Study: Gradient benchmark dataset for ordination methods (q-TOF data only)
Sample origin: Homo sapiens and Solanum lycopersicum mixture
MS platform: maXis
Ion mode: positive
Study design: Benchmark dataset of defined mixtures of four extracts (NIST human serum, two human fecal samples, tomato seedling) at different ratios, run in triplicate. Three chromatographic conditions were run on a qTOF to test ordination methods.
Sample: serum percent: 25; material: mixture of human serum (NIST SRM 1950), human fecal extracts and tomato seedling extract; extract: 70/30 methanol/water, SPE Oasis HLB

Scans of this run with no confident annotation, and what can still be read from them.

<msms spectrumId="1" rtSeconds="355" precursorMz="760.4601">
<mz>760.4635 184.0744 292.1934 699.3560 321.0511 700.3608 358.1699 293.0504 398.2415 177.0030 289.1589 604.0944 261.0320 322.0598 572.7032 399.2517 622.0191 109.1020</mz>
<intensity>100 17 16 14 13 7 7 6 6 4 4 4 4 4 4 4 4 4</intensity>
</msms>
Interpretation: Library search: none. No confident formula. Low-mass fragments fit 109.1020 C8H13+.

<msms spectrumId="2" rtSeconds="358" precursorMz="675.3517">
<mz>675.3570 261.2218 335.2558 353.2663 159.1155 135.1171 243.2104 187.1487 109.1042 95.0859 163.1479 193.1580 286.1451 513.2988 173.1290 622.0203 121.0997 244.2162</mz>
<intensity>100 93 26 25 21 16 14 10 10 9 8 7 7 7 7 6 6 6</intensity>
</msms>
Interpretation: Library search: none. No confident formula. Low-mass fragments fit 163.1479 C12H19+, 135.1171 C10H15+, 95.0859 C7H11+.

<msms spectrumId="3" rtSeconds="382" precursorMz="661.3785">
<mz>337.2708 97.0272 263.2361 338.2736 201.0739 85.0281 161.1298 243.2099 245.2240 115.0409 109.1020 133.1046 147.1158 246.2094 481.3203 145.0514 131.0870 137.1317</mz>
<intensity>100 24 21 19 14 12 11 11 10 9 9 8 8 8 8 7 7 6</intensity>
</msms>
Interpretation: Ion formula probably C33H57O13+. A better scan would help confirm this.
